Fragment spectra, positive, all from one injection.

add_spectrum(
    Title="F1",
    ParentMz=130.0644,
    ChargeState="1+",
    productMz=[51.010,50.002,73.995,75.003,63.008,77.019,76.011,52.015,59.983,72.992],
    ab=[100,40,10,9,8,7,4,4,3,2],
    ann=["","C3N+ loss of C6H8","","","","","","","",""]
)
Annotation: [M+H]+ of C9H7N, probably Quinoline, c1ccc2ncccc2c1. Elutes at 77 s.
Candidates for C9H7N [M+H]+, with the chance of each: Quinoline, c1ccc2ncccc2c1: 74%; Isoquinoline, c1ccc2cnccc2c1: 6%; none of these: 20%

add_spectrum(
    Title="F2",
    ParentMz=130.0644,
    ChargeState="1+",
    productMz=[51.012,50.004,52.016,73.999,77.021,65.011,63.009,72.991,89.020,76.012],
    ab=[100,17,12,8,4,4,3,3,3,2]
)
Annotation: Ion formula probably C9H8N+. Much of the strong signal is not assigned to this ion. Elutes at 77 s.

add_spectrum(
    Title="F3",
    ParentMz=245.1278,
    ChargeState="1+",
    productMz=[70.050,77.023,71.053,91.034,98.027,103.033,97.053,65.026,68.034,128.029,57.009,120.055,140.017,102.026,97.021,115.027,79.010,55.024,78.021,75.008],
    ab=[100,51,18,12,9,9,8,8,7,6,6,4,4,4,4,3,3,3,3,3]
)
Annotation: Ion formula probably C14H17N2O2+. A better scan would help confirm this. Much of the strong signal is not assigned to this ion. Elutes at 77 s.

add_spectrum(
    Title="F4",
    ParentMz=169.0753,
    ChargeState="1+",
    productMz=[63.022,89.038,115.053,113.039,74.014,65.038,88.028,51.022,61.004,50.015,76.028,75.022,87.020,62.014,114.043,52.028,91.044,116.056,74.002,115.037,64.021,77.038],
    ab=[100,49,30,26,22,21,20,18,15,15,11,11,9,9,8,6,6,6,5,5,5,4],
    ann=["C5H3+ loss of C6H6N2","C7H5+ loss of C4H4N2","C9H7+ loss of C2H2N2","C9H5+ loss of C2H4N2","","C5H5+ loss of C6H4N2","","C4H3+ loss of C7H6N2","","","","","","","","","","","","","","C6H5+ loss of C5H4N2"]
)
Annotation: [M+H]+ of C11H8N2; best candidate, uncertain: Norharman, c1ccc2c(c1)[nH]c1cnccc12. Elutes at 78 s.
Candidates for C11H8N2 [M+H]+, with the chance of each: Norharman, c1ccc2c(c1)[nH]c1cnccc12: 52%; C1=Cc2c[nH]c3cccc(c23)C=N1: 4%; none of these: 44%

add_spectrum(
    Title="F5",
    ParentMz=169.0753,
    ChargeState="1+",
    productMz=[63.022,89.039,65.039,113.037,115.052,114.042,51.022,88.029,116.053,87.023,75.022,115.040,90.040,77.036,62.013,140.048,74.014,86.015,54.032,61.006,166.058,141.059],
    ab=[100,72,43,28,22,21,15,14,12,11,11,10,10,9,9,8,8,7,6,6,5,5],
    ann=["C5H3+ loss of C6H6N2","C7H5+ loss of C4H4N2","C5H5+ loss of C6H4N2","C9H5+ loss of C2H4N2","","","C4H3+ loss of C7H6N2","","","","","","","","","C10H6N+ loss of CH3N","","","","","",""]
)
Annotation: [M+H]+ of C11H8N2; best candidate, uncertain: Norharman, c1ccc2c(c1)[nH]c1cnccc12. Elutes at 79 s.
Candidates for C11H8N2 [M+H]+, with the chance of each: Norharman, c1ccc2c(c1)[nH]c1cnccc12: 53%; C1=Cc2c[nH]c3cccc(c23)C=N1: 4%; none of these: 43%

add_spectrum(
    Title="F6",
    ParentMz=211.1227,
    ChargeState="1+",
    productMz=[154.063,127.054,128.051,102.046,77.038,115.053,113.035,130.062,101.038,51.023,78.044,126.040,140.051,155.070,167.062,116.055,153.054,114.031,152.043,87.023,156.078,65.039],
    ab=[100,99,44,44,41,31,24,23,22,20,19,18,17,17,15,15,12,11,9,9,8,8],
    ann=["C11H8N+ loss of C3H7N","C10H7+ loss of C4H8N2","","","C6H5+ loss of C8H10N2","C9H7+ loss of C5H8N2","","","C8H5+ loss of C6H10N2","C4H3+ loss of C10H12N2","","","","","","","","","","","","C5H5+ loss of C9H10N2"]
)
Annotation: Ion C14H15N2+, likely [M+H]+ of C14H14N2; structure open. A better scan would help confirm this. Elutes at 79 s.

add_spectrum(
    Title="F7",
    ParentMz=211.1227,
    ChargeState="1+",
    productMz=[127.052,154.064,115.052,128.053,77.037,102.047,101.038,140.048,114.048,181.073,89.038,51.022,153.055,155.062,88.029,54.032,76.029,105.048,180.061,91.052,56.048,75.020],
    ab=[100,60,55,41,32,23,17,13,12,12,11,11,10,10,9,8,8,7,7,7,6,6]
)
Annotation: Ion formula probably C14H15N2+. A better scan would help confirm this. Much of the strong signal is not assigned to this ion. Elutes at 79 s.

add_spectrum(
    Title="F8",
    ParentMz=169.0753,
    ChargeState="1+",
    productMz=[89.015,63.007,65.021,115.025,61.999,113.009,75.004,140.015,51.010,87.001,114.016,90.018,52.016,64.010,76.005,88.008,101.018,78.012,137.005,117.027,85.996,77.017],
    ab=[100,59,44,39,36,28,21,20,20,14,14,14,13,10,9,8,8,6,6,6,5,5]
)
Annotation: Ion formula C11H9N2+; adduct and structure open. A better scan would help confirm this. Much of the strong signal is not assigned to this ion. Elutes at 80 s.

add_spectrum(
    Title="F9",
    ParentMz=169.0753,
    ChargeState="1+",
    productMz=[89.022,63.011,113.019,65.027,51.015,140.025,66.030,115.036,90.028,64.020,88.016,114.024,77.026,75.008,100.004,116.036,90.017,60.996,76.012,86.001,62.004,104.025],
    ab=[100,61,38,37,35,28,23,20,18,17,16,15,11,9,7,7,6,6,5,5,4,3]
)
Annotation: Ion formula C11H9N2+; adduct and structure open. A better scan would help confirm this. Much of the strong signal is not assigned to this ion. Elutes at 81 s.

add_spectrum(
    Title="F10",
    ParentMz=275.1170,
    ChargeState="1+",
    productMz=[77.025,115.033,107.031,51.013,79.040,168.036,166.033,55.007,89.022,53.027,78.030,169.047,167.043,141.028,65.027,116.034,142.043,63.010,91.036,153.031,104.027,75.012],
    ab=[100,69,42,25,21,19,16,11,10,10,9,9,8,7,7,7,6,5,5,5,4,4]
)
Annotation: By mass alone: 141.028 C5H5N2O3+, 89.022 C3H5O3+. No confident formula. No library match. Elutes at 81 s.

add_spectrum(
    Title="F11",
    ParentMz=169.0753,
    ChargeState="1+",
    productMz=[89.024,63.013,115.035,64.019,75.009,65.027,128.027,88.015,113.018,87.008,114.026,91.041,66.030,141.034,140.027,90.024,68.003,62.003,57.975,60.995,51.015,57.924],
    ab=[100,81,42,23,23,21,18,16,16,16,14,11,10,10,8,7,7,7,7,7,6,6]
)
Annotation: Ion formula C11H9N2+; adduct and structure open. A better scan would help confirm this. Much of the strong signal is not assigned to this ion. Elutes at 81 s.

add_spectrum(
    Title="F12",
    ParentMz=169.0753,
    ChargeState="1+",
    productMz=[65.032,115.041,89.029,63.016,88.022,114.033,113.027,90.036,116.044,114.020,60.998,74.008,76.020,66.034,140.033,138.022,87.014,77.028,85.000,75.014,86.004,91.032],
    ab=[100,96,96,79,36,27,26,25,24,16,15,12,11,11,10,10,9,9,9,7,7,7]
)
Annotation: Ion formula probably C11H9N2+. The call may need more than this one scan. Much of the strong signal is not assigned to this ion. Elutes at 81 s.

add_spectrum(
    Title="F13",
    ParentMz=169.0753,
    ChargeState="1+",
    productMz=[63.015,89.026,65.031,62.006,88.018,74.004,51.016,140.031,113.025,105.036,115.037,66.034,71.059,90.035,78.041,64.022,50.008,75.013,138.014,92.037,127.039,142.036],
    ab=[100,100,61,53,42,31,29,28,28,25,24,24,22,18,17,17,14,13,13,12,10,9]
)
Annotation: Ion formula C11H9N2+; adduct and structure open. A better scan would help confirm this. Much of the strong signal is not assigned to this ion. Elutes at 82 s.

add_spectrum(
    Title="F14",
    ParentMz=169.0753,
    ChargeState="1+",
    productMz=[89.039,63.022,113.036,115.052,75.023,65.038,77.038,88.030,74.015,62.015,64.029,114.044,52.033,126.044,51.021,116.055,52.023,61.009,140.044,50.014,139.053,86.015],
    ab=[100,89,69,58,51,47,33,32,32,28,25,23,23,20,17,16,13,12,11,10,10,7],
    ann=["C7H5+ loss of C4H4N2","C5H3+ loss of C6H6N2","","C9H7+ loss of C2H2N2","","C5H5+ loss of C6H4N2","C6H5+ loss of C5H4N2","","","","","","","","C4H3+ loss of C7H6N2","","","","","","",""]
)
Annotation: [M+H]+ of C11H8N2; best candidate, uncertain: Norharman, c1ccc2c(c1)[nH]c1cnccc12. Elutes at 83 s.
Candidates for C11H8N2 [M+H]+, with the chance of each: Norharman, c1ccc2c(c1)[nH]c1cnccc12: 52%; C1=Cc2c[nH]c3cccc(c23)C=N1: 4%; none of these: 44%

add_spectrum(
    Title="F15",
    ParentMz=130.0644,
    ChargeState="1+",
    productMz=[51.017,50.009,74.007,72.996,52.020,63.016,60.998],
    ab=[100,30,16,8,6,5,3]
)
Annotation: Ion formula probably C9H8N+. Much of the strong signal is not assigned to this ion. Elutes at 83 s.

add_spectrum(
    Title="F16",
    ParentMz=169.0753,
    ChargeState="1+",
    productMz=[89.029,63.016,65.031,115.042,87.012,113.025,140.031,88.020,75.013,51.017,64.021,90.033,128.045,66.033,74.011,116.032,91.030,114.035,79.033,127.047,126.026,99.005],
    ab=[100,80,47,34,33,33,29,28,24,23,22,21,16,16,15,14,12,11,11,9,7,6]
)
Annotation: Ion formula C11H9N2+; adduct and structure open. A better scan would help confirm this. Much of the strong signal is not assigned to this ion. Elutes at 83 s.

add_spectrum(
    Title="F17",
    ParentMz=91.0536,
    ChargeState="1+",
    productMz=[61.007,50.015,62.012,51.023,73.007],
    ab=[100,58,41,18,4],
    ann=["","","","C4H3+ loss of C3H4",""]
)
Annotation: Ion formula probably C7H7+. Elutes at 84 s.

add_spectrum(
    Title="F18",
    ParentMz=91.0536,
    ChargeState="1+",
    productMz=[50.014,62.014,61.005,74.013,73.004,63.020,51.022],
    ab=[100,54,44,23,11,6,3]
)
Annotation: Ion formula probably C7H7+. Elutes at 84 s.

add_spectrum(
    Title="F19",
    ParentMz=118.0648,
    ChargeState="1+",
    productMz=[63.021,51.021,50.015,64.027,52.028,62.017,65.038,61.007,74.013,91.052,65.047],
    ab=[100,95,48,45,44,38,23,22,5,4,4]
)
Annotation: Ion formula C8H8N+; adduct and structure open. A better scan would help confirm this. Much of the strong signal is not assigned to this ion. Elutes at 85 s.

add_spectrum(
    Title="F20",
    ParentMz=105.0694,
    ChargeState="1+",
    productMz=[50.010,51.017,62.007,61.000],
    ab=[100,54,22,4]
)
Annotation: Ion formula C8H9+; adduct and structure open. Much of the strong signal is not assigned to this ion. Elutes at 86 s.

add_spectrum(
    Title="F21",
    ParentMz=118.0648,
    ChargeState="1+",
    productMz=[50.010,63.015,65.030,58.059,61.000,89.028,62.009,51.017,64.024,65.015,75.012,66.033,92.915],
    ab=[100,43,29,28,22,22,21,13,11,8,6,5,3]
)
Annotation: Ion formula probably C8H8N+. Much of the strong signal is not assigned to this ion. Elutes at 86 s.

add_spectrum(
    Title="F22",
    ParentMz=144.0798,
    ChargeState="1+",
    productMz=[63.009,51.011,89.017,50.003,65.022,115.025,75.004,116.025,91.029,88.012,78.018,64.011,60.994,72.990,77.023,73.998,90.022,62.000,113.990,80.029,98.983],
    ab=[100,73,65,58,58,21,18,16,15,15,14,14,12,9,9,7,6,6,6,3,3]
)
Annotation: Ion formula C10H10N+; adduct and structure open. A better scan would help confirm this. Much of the strong signal is not assigned to this ion. Elutes at 88 s.

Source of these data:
Source: Antarctic bacteria
MS platform: Agilent QTOF
Medium: M2
Study: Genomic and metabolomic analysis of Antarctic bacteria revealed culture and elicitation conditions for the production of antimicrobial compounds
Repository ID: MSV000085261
